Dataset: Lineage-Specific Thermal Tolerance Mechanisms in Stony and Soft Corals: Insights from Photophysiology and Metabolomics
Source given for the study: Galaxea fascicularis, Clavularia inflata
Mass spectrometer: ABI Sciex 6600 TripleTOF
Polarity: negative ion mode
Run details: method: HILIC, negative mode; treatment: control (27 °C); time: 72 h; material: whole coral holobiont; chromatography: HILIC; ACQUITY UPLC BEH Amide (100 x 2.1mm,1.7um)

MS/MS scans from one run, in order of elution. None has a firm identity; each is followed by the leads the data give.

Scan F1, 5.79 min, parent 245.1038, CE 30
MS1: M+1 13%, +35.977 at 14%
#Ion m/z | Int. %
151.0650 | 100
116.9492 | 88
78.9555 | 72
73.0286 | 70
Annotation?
Tentative composition C11H17O6-. A better scan would help confirm this. Much of the strong signal is not assigned to this ion.

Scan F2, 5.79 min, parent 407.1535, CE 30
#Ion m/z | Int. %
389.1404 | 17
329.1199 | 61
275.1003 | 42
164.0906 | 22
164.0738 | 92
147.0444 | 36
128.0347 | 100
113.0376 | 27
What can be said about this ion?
[M-H]- of C18H24N4O7; a weak lead is Asn-Glu-Phe, NC(=O)CC(N)C(=O)NC(CCC(=O)O)C(=O)NC(Cc1ccccc1)C(=O)O or something close to it. A better scan would help confirm this. Estimated probability 0.51.
Peak formulas, by exact mass: m/z 128.0347 C5H6NO3-; m/z 147.0444 C9H7O2-; m/z 275.1003 C9H15N4O6- loss of C9H8O
Chance of each structure for C18H24N4O7 [M-H]-: Asn-Glu-Phe, NC(=O)CC(N)C(=O)NC(CCC(=O)O)C(=O)NC(Cc1ccccc1)C(=O)O: 0.34; other: 0.66

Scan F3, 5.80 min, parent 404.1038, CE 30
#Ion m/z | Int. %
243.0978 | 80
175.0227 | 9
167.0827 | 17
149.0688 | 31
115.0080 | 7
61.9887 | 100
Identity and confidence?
Unknown.

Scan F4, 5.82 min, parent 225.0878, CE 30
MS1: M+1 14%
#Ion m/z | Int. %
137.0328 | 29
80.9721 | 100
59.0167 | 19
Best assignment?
Composition C10H13N2O4-; not identified further. A better scan would help confirm this. Much of the strong signal is not assigned to this ion.

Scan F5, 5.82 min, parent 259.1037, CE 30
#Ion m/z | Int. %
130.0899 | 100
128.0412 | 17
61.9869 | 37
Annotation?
Tentative composition C9H15N4O5-. Another ion of the same compound would help confirm this. Much of the strong signal is not assigned to this ion. The spectrum may be mixed.

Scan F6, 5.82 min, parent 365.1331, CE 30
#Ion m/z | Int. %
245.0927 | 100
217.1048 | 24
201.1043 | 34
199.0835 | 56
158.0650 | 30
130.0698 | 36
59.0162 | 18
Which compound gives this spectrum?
Tentatively Tryptophan 2-C-mannoside, NC(Cc1c(C2OC(CO)C(O)C(O)C2O)[nH]c2ccccc12)C(=O)O (C17H22N2O7, [M-H]-). A better scan would help confirm this. Estimated probability 0.61.
Peak formulas, by exact mass: m/z 199.0835 C6H15O7- loss of C11H6N2; m/z 201.1043 C12H13N2O- loss of C5H8O6; m/z 245.0927 C13H13N2O3- loss of C4H8O4
Chance of each structure for C17H22N2O7 [M-H]-: Tryptophan 2-C-mannoside, NC(Cc1c(C2OC(CO)C(O)C(O)C2O)[nH]c2ccccc12)C(=O)O: 0.61; O=C(O)C1Cc2c([nH]c3ccccc23)C(C(O)C(O)C(O)C(O)CO)N1: 0.04; NC(Cc1c[nH]c2ccccc12)C(=O)C(O)C(=O)C(O)C(O)C(O)CO: 0.03; other: 0.32

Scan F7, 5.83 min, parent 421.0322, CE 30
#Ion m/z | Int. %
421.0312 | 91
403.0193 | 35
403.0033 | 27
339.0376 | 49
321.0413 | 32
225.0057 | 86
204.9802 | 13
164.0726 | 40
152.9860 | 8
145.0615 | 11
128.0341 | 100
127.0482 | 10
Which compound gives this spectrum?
Low-mass fragments fit 145.0615 C5H9N2O3-. Ranked ion formulas (unconfirmed): C17H10FN2O10- 0.20.

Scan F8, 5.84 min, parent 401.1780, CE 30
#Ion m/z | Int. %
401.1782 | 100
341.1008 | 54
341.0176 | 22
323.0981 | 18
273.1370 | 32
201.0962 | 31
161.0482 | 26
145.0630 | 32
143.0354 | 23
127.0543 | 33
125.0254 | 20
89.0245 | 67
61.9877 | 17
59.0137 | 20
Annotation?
Low-mass fragments fit 125.0254 C6H5O3-, 89.0245 C3H5O3-, 59.0137 C2H3O2-.

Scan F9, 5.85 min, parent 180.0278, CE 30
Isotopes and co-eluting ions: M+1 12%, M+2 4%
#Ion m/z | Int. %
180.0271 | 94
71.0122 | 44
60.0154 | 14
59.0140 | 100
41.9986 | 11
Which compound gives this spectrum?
Tentative composition C6H7NNaO4-. Another ion of the same compound would help confirm this. Estimated probability 0.83.
Peak formulas, by exact mass: m/z 41.9986 CNO- loss of C5H7NaO3; m/z 59.0140 C2H3O2- loss of C4H4NNaO2; m/z 71.0122 CH4NaO2- loss of C5H3NO2; m/z 180.0271 C6H7NNaO4- (precursor)

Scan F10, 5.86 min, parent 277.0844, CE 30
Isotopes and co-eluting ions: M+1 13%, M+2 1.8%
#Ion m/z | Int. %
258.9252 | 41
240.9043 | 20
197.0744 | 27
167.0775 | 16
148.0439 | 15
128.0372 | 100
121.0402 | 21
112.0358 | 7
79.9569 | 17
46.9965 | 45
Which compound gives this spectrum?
[M-H]- of C10H18N2O5S; a weak lead is gamma-Glutamylmethionine, CSCCC(NC(=O)CCC(N)C(=O)O)C(=O)O or something close to it. Class: Carboxylic acids and derivatives. Estimated probability 0.62.
Peak formulas, by exact mass: m/z 46.9965 CH3S-; m/z 121.0402 C6H5N2O- loss of C4H12O4S; m/z 148.0439 C5H10NO2S- loss of C5H7NO3; m/z 167.0775 C9H13NS-•; m/z 197.0744 C9H13N2OS- loss of CH4O4
Chance of each structure for C10H18N2O5S [M-H]-: gamma-Glutamylmethionine, CSCCC(NC(=O)CCC(N)C(=O)O)C(=O)O: 0.23; other: 0.77

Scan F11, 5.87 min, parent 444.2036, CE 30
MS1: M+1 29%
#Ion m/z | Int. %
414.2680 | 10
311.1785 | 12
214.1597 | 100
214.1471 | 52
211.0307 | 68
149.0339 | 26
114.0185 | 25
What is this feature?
Low-mass fragments fit 114.0185 C4H4NO3-.

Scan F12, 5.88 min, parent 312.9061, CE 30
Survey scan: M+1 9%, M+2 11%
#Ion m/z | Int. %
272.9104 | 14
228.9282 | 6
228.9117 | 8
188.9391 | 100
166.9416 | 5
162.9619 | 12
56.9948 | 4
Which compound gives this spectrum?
Likely inorganic or metal-containing ion. Estimated probability 0.80.

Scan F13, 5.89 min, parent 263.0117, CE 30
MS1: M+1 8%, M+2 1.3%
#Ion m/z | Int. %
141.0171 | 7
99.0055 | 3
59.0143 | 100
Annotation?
Reads as salt cluster ion (C6H10O7Na3-). Estimated probability 0.97.

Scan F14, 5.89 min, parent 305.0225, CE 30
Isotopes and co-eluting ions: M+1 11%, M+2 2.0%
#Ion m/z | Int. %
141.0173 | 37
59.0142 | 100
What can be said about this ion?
Reads as salt cluster ion (C8H12O8Na3-). Estimated probability 0.96.

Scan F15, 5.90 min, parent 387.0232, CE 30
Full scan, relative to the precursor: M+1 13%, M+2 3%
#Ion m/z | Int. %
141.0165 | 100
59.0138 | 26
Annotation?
Reads as salt cluster ion (C10H15O10Na4-). A better scan would help confirm this. Estimated probability 0.87.

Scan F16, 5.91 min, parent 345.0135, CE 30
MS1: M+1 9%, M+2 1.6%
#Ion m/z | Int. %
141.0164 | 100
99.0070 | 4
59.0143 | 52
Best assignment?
Reads as salt cluster ion (C8H13O9Na4-). Estimated probability 0.91.

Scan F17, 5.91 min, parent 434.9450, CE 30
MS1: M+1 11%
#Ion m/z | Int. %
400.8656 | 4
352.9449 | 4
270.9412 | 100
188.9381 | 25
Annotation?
Likely inorganic or metal-containing ion. Estimated probability 0.80.

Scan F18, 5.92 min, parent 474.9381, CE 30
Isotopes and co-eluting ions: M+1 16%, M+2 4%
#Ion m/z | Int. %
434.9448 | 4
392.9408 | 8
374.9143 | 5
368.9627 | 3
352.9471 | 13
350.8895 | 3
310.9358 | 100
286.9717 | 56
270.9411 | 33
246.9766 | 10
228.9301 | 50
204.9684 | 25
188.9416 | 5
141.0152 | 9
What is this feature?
Likely inorganic or metal-containing ion. Estimated probability 0.80.

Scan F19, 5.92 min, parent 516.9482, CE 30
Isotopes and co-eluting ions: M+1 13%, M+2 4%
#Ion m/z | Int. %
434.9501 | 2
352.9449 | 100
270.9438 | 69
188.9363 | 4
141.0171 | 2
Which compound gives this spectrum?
Likely inorganic or metal-containing ion. Estimated probability 0.80.

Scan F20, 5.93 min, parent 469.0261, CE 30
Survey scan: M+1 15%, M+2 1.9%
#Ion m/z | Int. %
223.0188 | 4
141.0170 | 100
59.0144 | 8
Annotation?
Reads as salt cluster ion (C12H18O12Na5-). Estimated probability 0.92.

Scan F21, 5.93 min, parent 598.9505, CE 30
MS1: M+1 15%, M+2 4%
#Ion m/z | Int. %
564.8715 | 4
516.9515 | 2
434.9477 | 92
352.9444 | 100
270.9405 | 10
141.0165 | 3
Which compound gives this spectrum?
Likely inorganic or metal-containing ion. Estimated probability 0.80.

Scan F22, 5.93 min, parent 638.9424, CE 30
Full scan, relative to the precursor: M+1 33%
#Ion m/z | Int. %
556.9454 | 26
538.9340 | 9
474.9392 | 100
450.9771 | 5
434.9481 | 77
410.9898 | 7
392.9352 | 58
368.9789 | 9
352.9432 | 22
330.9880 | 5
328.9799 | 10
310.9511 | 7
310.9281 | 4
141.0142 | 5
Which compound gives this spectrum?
Likely inorganic or metal-containing ion. Estimated probability 0.80.

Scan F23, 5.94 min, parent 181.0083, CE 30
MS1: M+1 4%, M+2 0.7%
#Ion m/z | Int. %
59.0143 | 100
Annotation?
Reads as salt cluster ion (C4H7O5Na2-). Estimated probability 0.97.

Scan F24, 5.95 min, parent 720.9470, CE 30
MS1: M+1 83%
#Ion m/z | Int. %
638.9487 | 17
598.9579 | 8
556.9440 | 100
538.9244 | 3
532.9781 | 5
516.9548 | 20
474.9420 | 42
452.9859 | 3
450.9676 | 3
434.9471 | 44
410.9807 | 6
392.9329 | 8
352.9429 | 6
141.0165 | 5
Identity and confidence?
Reads as salt cluster ion (C14H25O19PNa5K2-). Estimated probability 0.93.

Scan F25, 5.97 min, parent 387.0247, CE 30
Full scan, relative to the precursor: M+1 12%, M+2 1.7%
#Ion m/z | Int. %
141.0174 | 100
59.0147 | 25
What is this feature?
Reads as salt cluster ion (C10H15O10Na4-). Estimated probability 0.86.

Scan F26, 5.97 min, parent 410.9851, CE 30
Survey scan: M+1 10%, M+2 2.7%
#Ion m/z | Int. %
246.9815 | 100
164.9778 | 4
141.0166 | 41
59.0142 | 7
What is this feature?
Likely inorganic or metal-containing ion. A better scan would help confirm this. Estimated probability 0.78.

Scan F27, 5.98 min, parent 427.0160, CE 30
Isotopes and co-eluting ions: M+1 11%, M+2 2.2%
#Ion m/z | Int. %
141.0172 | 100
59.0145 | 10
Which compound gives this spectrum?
Reads as salt cluster ion (C10H16O11Na5-). Estimated probability 0.88.

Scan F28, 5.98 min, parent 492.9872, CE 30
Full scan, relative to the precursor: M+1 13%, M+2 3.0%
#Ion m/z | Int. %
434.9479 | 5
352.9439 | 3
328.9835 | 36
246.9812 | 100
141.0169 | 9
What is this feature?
Likely inorganic or metal-containing ion. Estimated probability 0.80.

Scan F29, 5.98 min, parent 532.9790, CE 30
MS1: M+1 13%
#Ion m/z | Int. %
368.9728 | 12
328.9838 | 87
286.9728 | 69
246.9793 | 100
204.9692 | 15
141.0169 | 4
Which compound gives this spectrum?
Likely inorganic or metal-containing ion. Estimated probability 0.80.
